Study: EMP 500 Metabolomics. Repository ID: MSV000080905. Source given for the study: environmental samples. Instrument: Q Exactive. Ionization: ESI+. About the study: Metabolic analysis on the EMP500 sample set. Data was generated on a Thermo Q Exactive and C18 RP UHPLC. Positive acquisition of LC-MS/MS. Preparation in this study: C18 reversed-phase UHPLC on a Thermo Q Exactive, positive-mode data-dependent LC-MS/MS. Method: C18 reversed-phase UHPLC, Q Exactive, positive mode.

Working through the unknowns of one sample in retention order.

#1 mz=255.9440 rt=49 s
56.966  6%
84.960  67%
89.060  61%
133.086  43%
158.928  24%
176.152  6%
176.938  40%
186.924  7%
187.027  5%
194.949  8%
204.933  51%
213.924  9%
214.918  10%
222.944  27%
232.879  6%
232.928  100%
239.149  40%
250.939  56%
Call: Likely inorganic or metal-containing ion. Confidence 0.80.

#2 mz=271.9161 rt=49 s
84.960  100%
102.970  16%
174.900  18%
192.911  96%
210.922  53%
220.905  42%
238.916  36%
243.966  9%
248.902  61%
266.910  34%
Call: Likely inorganic or metal-containing ion. Confidence 0.80.

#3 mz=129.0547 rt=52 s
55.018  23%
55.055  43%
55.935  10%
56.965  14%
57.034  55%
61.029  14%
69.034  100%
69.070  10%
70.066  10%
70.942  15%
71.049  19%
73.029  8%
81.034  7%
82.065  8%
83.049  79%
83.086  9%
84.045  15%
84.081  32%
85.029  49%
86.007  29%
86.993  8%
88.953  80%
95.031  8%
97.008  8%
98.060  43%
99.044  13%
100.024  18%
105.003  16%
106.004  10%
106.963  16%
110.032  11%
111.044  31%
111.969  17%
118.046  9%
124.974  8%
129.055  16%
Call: Neutral losses: H2O to 111.044, CH2O2 to 83.049, C2H4O2 to 69.034, C2H2O3 to 55.055. By mass alone: 85.029 C4H5O2+, 83.049 C5H7O+, 69.034 C4H5O+, 57.034 C3H5O+, 55.055 C4H7+.

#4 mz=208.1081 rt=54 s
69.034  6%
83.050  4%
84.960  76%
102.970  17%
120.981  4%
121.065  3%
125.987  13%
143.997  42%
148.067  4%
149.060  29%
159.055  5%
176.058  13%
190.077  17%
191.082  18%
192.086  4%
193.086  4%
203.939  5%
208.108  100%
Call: Neutral losses: NH3 to 191.082. By mass alone: 83.050 C5H7O+, 69.034 C4H5O+.

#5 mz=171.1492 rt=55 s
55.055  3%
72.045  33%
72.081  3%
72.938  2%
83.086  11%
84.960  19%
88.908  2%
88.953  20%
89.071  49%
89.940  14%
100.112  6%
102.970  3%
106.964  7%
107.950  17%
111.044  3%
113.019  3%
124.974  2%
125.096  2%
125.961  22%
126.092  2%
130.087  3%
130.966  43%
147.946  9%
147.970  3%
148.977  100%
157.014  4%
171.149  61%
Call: Assigned ions: 100.112 C6H14N+, 89.071 C3H9N2O+, 83.086 C6H11+, 72.045 C3H6NO+. Tentative composition C9H19N2O+. Much of the strong signal is not assigned to this ion.

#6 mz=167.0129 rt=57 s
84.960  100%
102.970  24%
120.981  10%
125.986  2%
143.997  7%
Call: Likely inorganic or metal-containing ion. Confidence 0.80.

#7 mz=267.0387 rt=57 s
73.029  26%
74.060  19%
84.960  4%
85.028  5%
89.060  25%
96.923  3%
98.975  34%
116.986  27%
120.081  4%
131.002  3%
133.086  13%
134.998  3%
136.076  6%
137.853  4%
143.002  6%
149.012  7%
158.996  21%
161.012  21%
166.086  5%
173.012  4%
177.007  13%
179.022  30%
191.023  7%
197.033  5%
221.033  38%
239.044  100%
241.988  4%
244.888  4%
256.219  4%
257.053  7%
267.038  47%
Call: Likely metal adduct ion. Confidence 0.75.

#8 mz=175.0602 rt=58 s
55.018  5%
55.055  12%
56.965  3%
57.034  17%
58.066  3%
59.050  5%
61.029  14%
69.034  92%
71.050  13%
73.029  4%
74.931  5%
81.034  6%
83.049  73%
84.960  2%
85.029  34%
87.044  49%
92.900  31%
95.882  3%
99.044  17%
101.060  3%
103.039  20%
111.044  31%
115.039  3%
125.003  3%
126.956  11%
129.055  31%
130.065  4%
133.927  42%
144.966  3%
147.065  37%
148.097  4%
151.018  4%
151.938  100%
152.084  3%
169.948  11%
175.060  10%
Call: Ion C7H11O5+, likely [M+H]+ of C7H10O5; structure open. Confidence 0.72.
Candidates, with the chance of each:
O=COC1COC2C(O)COC12 as [M+H]+: 0.41
[2-(3,4-dihydroxyoxolan-2-yl)-2-hydroxyethyl] formate, O=COCC(O)C1OCC(O)C1O as [M+H-H2O]+: 0.06
3,5,10,11-tetraoxatricyclo[6.2.1.02,6]undecan-7-ol, OC1C2COC(O2)C2OCOC12 as [M+H]+: 0.06
something else: 0.47

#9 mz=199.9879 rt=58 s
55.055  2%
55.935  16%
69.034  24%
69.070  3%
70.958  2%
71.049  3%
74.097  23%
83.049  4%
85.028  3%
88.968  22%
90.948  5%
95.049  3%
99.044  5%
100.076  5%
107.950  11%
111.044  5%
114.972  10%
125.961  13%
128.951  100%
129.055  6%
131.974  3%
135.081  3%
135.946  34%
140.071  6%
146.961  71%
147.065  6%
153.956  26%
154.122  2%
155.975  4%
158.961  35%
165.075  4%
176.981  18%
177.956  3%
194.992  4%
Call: Likely inorganic or metal-containing ion. Confidence 0.80.

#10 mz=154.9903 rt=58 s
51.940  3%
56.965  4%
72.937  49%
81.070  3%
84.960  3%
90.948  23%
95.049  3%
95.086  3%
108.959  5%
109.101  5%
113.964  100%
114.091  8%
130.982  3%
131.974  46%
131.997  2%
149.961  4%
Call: Likely inorganic or metal-containing ion. Confidence 0.80.

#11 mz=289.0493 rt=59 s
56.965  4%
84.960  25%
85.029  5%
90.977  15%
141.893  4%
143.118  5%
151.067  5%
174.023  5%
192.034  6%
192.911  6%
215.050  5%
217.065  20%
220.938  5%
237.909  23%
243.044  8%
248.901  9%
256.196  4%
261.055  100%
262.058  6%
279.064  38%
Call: Neutral losses: CO to 261.055. By mass alone: 85.029 C4H5O2+.

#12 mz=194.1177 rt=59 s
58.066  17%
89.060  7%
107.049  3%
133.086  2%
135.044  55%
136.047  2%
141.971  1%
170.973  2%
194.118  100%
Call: Tentatively (4-carboxyphenyl)methyl-trimethylazanium, C[N+](C)(C)Cc1ccc(C(=O)O)cc1 (C11H16NO2, [M]+). Confidence 0.57.
Candidates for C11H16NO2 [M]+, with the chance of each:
(4-carboxyphenyl)methyl-trimethylazanium, C[N+](C)(C)Cc1ccc(C(=O)O)cc1: 0.57
(3-carboxyphenyl)methyl-trimethylazanium, C[N+](C)(C)Cc1cccc(C(=O)O)c1: 0.06
something else: 0.37

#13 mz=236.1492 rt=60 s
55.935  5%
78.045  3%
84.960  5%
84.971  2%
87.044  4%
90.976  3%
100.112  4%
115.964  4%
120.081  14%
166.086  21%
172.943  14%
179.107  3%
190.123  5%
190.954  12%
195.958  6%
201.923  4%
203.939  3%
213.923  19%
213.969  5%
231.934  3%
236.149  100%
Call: Likely inorganic or metal-containing ion. This scan alone may not settle the call. Confidence 0.78.

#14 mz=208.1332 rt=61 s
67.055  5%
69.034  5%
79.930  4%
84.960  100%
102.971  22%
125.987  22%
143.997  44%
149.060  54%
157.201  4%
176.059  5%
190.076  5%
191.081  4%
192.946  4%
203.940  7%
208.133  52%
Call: Fragment formulas: 149.060 C9H9O2+, 69.034 C4H5O+, 67.055 C5H7+. Tentative composition C12H18NO2+.

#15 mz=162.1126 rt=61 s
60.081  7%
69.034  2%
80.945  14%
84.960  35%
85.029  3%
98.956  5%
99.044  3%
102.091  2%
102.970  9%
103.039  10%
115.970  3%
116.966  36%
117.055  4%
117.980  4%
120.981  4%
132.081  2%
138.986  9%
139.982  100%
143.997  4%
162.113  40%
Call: Assigned ions: 103.039 C4H7O3+, 60.081 C3H10N+. Ion formula C7H16NO3+; adduct and structure open. Much of the strong signal is not assigned to this ion.

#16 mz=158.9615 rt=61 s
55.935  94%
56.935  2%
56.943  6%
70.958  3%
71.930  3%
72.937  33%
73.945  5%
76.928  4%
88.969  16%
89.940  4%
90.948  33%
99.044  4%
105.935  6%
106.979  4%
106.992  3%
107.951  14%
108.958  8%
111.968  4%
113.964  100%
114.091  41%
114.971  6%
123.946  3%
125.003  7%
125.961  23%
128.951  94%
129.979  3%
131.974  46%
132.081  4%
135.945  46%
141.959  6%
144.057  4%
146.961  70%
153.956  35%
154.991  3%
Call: Likely inorganic or metal-containing ion. Confidence 0.80.
